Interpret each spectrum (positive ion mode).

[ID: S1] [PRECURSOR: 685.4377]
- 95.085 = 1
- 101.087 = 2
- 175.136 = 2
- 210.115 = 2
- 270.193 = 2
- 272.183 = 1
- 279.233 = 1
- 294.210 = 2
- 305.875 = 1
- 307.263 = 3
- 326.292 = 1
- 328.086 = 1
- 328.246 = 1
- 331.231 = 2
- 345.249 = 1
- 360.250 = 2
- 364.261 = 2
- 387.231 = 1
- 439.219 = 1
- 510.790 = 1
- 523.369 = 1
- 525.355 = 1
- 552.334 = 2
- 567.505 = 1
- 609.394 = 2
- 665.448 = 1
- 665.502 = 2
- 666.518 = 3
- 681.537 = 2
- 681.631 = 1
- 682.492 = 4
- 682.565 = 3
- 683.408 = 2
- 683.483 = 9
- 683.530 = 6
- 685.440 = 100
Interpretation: Composition C42H63NaO4P+; not identified further. Another ion of the same compound would help confirm this. RT = 11.4 min

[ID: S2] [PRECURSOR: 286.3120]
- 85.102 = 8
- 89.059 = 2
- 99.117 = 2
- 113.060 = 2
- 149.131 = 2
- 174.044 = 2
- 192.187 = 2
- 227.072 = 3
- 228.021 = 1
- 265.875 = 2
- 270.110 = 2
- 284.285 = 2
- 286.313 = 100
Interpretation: Ion formula probably C18H40NO+. This scan alone may not settle the call. RT = 11.3 min

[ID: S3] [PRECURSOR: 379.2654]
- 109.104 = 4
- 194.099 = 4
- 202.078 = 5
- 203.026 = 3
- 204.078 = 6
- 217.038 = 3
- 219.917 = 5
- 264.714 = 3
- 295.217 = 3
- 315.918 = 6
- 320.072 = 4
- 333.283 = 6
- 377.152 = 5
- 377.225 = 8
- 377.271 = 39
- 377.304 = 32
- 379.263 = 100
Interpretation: Composition C24H36NaO2+; not identified further. Another ion of the same compound would help confirm this. RT = 11.3 min

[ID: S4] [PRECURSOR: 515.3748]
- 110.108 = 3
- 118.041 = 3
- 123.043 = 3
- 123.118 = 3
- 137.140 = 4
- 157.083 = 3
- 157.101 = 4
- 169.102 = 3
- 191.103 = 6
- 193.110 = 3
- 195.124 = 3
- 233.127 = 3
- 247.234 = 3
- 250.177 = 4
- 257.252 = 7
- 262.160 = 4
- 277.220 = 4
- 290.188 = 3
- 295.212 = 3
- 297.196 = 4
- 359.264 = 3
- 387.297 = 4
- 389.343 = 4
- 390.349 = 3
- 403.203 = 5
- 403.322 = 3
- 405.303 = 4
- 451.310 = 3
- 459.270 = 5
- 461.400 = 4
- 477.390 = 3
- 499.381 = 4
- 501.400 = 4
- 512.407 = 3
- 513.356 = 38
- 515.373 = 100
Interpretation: Ion formula probably C32H51O5+. This scan alone may not settle the call. RT = 11.3 min

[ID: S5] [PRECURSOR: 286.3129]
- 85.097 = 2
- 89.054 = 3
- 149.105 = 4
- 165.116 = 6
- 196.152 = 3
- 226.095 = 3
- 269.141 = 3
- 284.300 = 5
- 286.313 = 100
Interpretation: Ion formula probably C18H40NO+. This scan alone may not settle the call. RT = 11.4 min

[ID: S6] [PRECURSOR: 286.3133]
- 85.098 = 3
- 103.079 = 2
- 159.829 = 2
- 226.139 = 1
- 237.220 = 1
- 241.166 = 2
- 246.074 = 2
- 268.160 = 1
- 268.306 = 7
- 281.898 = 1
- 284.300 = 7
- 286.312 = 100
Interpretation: Ion formula probably C18H40NO+. This scan alone may not settle the call. RT = 11.4 min

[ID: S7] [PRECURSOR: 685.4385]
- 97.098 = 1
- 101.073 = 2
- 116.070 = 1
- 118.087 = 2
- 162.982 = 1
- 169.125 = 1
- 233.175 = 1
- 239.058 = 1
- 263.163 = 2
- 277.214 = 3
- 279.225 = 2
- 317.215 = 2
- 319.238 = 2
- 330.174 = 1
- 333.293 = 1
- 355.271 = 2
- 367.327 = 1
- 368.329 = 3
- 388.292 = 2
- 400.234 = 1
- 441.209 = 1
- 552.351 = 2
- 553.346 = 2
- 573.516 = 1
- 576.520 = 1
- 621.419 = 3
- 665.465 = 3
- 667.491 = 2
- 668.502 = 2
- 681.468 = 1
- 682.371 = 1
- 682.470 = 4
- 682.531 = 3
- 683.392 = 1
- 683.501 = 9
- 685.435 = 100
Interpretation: Composition C42H63NaO4P+; not identified further. Another ion of the same compound would help confirm this. RT = 11.4 min

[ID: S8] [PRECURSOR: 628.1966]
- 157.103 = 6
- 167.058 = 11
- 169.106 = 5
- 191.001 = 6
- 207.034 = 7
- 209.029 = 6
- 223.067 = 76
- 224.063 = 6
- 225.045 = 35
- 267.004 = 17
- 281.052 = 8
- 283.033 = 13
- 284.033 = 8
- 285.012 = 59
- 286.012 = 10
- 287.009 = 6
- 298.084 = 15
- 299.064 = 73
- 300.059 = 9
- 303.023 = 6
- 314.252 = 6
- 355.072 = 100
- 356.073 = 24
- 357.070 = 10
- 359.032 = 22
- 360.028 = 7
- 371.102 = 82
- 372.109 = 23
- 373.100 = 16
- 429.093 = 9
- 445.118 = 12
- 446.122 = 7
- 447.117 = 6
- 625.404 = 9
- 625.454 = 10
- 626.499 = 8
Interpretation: Reads as siloxane background ion. RT = 11.3 min

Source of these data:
Species: Mus musculus
MS platform: maXis
Preparation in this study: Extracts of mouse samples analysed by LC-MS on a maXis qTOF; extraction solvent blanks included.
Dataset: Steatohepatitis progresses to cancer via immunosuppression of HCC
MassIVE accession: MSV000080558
